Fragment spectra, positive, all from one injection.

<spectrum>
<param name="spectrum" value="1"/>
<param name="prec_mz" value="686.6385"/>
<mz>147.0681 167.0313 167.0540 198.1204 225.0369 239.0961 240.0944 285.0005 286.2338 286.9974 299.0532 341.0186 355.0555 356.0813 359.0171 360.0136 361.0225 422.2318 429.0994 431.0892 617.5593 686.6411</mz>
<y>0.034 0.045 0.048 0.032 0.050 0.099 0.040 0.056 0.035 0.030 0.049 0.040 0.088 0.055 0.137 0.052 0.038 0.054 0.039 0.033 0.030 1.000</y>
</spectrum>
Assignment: Ion formula probably C43H85NNaO3+. Another ion of the same compound would help confirm this. Observed at 10.3 min.

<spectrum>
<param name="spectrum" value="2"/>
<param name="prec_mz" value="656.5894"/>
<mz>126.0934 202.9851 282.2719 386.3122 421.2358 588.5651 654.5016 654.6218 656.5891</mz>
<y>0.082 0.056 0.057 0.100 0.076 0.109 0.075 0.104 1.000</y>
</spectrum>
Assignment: Ion formula probably C41H79NNaO3+. Another ion of the same compound would help confirm this. Observed at 11.1 min.

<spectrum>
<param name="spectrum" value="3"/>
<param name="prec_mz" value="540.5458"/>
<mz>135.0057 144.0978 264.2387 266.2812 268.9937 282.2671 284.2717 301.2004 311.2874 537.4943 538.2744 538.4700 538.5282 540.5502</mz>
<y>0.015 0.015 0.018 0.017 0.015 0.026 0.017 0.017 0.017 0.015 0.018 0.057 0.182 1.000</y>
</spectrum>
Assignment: Reads as inorganic or metal-containing ion. This scan alone may not settle the call. Observed at 10.2 min.

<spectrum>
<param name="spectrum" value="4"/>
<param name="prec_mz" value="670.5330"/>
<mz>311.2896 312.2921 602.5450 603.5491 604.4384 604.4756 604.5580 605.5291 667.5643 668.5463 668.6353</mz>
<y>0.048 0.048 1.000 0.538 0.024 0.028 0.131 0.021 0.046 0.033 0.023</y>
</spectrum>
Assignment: Reads as inorganic or metal-containing ion. This scan alone may not settle the call. Observed at 10.2 min.

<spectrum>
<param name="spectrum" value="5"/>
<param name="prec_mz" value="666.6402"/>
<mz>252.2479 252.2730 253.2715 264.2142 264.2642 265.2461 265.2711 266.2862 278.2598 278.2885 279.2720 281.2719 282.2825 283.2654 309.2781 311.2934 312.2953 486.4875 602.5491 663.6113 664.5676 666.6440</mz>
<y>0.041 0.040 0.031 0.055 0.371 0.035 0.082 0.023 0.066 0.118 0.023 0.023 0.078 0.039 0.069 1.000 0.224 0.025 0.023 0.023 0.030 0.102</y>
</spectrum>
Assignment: Ion formula probably C42H84NO4+. This scan alone may not settle the call. Observed at 10.5 min.
Peak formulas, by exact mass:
- 264.2142 = C13H30NO4+
- 309.2781 = C20H37O2+
- 311.2934 = C20H39O2+
- 666.6440 = C42H84NO4+ precursor

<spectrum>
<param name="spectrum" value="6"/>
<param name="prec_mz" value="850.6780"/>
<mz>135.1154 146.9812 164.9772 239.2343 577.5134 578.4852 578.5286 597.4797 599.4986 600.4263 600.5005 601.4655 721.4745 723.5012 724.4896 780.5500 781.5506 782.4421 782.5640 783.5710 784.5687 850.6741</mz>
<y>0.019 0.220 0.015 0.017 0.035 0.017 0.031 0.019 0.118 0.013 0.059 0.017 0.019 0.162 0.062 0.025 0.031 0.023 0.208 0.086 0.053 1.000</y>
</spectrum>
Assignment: Ion formula probably C48H93NNaO9+. Another ion of the same compound would help confirm this. Observed at 11.0 min.

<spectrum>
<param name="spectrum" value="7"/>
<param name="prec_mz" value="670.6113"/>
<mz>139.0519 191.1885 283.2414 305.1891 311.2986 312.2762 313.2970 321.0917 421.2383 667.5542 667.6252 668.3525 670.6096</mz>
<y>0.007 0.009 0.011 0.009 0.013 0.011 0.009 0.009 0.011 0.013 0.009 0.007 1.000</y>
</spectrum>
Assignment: Ion formula probably C44H80NO3+. This scan alone may not settle the call. Observed at 11.5 min.

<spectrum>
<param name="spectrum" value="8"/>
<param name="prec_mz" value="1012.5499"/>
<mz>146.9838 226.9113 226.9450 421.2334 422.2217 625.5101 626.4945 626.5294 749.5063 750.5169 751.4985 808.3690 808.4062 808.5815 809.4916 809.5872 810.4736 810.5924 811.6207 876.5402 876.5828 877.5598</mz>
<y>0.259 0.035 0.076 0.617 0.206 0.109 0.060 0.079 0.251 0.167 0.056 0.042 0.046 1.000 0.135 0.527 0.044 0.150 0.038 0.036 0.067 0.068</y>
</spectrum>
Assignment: Ion C53H84NNaO14P+, likely [M+Na]+ of C53H84NO14P; structure open. This scan alone may not settle the call. Observed at 10.6 min.
Chance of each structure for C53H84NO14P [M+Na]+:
- Ridaforolimus, COC1CC2CCC(C)C(O)(O2)C(=O)C(=O)N2CCCCC2C(=O)OC(C(C)CC2CCC(OP(C)(C)=O)C(OC)C2)CC(=O)C(C)C=C(C)C(O)C(OC)C(=O)C(C)CC(C)C=CC=CC=C1C 0.34
- COC1CC2CCC(C)C(O)(O2)C(=O)C(=O)N2CCCCC2C(=O)OC(C(C)CC2CCC(OP(C)(C)=O)C(OC)C2)CC(=O)C(C)=CC(C)C(O)C(OC)C(=O)C(C)CC(C)C=CC=CC=C1C 0.06
- COC1CC2CCC(C)C(O)(O2)C(=O)C(=O)N2CCCCC2C(=O)OC(CCCC2CCC(OP(C)(C)=O)C(OC)C2)CC(=O)C(C)C=C(C)C(O)C(OC)C(=O)C(C)CC(C)C=CC=CC=C1C 0.05
- COC1CC2CCC(C)C(O)(O2)C(=O)C(=O)N2CCCCC2C(=O)OC(C(C)CCOC2CCC(OP(C)(C)=O)CC2)CC(=O)C(C)C=C(C)C(O)C(OC)C(=O)C(C)CC(C)C=CC=CC=C1C 0.04
- other 0.51
Peak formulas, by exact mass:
- 146.9838 = C4H4O4P+
- 808.5815 = C51H79NNaO5+

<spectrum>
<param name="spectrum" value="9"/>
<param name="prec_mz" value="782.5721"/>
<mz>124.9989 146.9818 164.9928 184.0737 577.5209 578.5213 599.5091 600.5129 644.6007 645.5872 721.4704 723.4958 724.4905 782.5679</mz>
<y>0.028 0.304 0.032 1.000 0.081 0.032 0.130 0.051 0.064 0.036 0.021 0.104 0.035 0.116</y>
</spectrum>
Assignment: Tentatively the lipid PC 36:4 (C44H80NO8P, [M+H]+). This scan alone may not settle the call. Observed at 11.5 min.
Peak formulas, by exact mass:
- 723.4958 = C41H72O8P+ (C3H9N lost)
- 782.5679 = C44H81NO8P+ precursor

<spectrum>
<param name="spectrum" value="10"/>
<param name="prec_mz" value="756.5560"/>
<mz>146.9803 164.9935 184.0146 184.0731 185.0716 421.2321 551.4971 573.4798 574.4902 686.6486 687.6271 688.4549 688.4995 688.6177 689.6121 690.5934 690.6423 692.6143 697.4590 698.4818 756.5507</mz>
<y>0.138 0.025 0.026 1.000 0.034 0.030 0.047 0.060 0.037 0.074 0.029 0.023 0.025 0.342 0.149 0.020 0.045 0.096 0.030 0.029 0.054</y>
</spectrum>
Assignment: Ion formula probably C42H79NO8P+. Likely class: Glycerophospholipids. Observed at 10.9 min.
Peak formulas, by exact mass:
- 184.0731 = C5H15NO4P+
- 551.4971 = C35H67O4+
- 756.5507 = C42H79NO8P+ precursor

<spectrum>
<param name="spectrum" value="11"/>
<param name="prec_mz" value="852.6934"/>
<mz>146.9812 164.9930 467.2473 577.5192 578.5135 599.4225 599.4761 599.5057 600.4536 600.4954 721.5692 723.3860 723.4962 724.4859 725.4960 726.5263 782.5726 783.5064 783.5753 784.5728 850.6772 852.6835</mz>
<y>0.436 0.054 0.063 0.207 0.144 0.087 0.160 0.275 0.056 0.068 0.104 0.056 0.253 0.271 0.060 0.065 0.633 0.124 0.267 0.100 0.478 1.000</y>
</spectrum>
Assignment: Ion formula probably C47H96N3NaO6P+. Another ion of the same compound would help confirm this. Observed at 10.8 min.

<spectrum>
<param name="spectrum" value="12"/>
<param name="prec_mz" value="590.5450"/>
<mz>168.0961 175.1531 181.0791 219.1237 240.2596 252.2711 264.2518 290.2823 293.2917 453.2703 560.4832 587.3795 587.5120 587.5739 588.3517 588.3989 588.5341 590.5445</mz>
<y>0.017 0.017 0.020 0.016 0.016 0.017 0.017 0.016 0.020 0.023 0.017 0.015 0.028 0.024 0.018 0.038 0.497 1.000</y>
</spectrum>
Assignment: The ion is C36H73NNaO3+. Another ion of the same compound would help confirm this. Observed at 10.2 min.

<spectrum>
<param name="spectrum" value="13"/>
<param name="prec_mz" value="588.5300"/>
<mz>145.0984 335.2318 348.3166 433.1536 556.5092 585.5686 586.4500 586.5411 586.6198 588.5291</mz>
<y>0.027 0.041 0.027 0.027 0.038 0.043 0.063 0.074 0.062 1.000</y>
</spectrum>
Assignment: Ion formula probably C36H71NNaO3+. Another ion of the same compound would help confirm this. Observed at 10.2 min.

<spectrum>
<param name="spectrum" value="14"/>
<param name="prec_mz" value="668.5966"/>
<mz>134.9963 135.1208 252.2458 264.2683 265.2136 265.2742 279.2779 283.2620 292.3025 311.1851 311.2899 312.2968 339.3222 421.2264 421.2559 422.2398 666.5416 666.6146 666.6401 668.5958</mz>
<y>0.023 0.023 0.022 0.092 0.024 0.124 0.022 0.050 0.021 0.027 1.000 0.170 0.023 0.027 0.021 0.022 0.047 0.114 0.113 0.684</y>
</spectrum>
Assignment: Ion formula probably C44H78NO3+. This scan alone may not settle the call. Much of the strong signal is not assigned to this ion. Observed at 10.7 min.

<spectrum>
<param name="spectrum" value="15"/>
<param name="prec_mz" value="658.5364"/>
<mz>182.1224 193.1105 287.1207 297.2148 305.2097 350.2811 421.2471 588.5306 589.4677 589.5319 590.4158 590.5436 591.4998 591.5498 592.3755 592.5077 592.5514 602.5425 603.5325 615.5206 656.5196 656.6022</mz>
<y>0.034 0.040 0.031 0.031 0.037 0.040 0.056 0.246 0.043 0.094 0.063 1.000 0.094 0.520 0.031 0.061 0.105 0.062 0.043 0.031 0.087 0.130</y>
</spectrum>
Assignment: Reads as inorganic or metal-containing ion. Observed at 10.2 min.

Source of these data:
Source given for the study: animalia
Instrument: maXis
Preparation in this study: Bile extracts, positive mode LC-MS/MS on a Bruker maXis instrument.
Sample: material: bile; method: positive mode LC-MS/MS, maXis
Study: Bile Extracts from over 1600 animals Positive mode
Keywords: Bile Acids, Animals, Bile Salts
